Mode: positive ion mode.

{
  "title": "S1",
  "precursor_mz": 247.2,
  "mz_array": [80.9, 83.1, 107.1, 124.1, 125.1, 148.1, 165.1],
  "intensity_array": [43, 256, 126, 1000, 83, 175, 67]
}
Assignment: Tentative composition C12H19N6+. This scan alone may not settle the call. Confidence 0.68. RT = 11.4 min

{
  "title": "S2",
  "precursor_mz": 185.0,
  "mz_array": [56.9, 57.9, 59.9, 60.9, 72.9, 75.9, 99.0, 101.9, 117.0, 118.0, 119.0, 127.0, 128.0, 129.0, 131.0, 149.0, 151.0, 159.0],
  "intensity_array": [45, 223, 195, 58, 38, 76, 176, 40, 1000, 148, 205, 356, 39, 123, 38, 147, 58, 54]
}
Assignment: Likely inorganic or metal-containing ion. Confidence 0.80. RT = 12.2 min

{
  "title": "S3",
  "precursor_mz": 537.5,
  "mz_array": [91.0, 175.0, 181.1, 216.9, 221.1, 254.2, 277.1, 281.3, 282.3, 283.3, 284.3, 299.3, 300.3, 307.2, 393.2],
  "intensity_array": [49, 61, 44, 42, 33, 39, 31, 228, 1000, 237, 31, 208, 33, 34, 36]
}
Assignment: [M+H]+ of C34H68N2O2; a weak lead is N-[2-(hexadecanoylamino)ethyl]hexadecanamide, CCCCCCCCCCCCCCCC(=O)NCCNC(=O)CCCCCCCCCCCCCCC or something close to it. This scan alone may not settle the call. Confidence 0.53. RT = 11.4 min.
Candidates for C34H68N2O2 [M+H]+, with the chance of each: N-[2-(hexadecanoylamino)ethyl]hexadecanamide, CCCCCCCCCCCCCCCC(=O)NCCNC(=O)CCCCCCCCCCCCCCC, p=0.53 | other, p=0.47

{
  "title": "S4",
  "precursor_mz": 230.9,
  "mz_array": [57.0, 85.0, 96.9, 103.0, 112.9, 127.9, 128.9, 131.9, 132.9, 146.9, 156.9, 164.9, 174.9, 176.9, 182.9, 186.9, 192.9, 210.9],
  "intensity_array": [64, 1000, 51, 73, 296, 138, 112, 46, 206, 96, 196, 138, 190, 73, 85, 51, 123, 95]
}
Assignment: Likely inorganic or metal-containing ion. Confidence 0.80. RT = 12.3 min

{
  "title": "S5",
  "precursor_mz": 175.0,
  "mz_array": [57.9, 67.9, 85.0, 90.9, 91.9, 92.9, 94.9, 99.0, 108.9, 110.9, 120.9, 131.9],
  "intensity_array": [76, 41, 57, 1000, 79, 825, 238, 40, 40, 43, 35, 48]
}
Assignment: Likely inorganic or metal-containing ion. Confidence 0.80. RT = 12.2 min

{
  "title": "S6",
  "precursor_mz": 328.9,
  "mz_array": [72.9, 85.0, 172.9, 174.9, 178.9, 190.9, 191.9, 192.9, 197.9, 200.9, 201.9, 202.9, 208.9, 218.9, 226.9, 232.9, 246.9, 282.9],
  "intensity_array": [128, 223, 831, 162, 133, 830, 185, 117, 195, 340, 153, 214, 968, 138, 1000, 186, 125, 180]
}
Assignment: Likely inorganic or metal-containing ion. Confidence 0.80. RT = 12.3 min

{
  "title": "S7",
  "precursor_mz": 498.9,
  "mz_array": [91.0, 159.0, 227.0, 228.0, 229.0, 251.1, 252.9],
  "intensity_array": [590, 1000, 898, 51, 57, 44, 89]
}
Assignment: Probably not a sample metabolite as such: salt cluster ion, C7H3O10F6Na6+. Confidence 0.96. RT = 12.1 min

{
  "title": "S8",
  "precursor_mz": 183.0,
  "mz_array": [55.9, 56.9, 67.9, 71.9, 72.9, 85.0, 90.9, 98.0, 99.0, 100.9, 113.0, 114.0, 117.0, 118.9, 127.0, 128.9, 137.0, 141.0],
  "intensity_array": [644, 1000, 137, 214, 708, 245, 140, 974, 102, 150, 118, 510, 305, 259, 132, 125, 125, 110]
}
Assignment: Likely inorganic or metal-containing ion. Confidence 0.80. RT = 12.3 min

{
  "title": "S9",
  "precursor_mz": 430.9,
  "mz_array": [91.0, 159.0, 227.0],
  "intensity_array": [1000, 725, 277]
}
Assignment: Likely inorganic or metal-containing ion. Confidence 0.80. RT = 12.1 min

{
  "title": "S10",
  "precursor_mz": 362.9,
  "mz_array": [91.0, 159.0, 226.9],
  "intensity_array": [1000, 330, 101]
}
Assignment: Probably not a sample metabolite as such: salt cluster ion, C2H9O10SNa6+. Confidence 0.97. RT = 12.1 min

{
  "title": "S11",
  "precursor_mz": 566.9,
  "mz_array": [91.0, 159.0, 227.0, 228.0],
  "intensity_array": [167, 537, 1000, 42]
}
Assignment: Likely inorganic or metal-containing ion. Confidence 0.80. RT = 12.1 min

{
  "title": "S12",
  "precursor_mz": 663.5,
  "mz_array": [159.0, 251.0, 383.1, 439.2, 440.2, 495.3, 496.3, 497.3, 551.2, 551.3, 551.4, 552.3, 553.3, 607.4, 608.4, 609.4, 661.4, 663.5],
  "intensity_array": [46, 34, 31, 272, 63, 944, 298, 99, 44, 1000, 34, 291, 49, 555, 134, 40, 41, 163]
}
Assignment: Likely Tris(2,4-di-tert-butylphenyl)phosphate, CC(C)(C)c1ccc(OP(=O)(Oc2ccc(C(C)(C)C)cc2C(C)(C)C)Oc2ccc(C(C)(C)C)cc2C(C)(C)C)c(C(C)(C)C)c1 (C42H63O4P, [M+H]+). Confidence 0.83. RT = 11.2 min.
Candidates for C42H63O4P [M+H]+, with the chance of each: Tris(2,4-di-tert-butylphenyl)phosphate, CC(C)(C)c1ccc(OP(=O)(Oc2ccc(C(C)(C)C)cc2C(C)(C)C)Oc2ccc(C(C)(C)C)cc2C(C)(C)C)c(C(C)(C)C)c1, p=0.83 | other, p=0.17

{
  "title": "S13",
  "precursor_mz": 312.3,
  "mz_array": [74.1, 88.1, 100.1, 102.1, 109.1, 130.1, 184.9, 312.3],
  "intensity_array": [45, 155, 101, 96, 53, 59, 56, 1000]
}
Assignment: Likely formula C20H41NO ([M+H]+, ion C20H42NO+). Confidence 0.73. RT = 9.2 min.
Candidates for C20H41NO [M+H]+, with the chance of each: Icosanamide, CCCCCCCCCCCCCCCCCCCC(N)=O, p=0.29 | other, p=0.71

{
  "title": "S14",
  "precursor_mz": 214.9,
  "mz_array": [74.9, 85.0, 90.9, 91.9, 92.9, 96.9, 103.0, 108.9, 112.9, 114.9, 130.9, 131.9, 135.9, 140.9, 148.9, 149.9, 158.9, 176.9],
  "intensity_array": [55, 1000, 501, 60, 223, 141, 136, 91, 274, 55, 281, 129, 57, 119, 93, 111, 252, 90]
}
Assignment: Likely inorganic or metal-containing ion. Confidence 0.80. RT = 12.2 min

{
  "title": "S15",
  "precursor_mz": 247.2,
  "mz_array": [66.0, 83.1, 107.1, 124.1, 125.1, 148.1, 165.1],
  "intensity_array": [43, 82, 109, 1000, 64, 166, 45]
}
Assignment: Tentative composition C12H19N6+. Confidence 0.74. RT = 12.2 min

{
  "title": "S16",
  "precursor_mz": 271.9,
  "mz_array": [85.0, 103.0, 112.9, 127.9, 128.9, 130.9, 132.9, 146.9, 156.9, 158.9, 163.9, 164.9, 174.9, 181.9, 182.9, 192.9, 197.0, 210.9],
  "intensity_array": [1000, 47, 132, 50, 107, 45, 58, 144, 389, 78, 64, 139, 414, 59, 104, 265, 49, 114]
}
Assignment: Likely inorganic or metal-containing ion. Confidence 0.80. RT = 12.3 min

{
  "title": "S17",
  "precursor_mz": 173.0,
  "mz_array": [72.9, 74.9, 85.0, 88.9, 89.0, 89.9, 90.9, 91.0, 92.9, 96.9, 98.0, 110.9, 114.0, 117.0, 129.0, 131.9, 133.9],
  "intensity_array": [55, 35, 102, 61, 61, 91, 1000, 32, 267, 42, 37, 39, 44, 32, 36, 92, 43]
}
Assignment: Likely inorganic or metal-containing ion. Confidence 0.80. RT = 12.2 min

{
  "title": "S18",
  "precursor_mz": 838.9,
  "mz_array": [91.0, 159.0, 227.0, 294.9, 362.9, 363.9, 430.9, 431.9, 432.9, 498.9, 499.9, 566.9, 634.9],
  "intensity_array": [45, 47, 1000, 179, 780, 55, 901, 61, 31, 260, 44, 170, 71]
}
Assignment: Probably not a sample metabolite as such: salt cluster ion, C12H8O20F6Na11+. Confidence 0.89. RT = 12.1 min

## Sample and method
MS platform: maXis
Run type: blank
Data set: IBD Severity Part 2 Human Samples
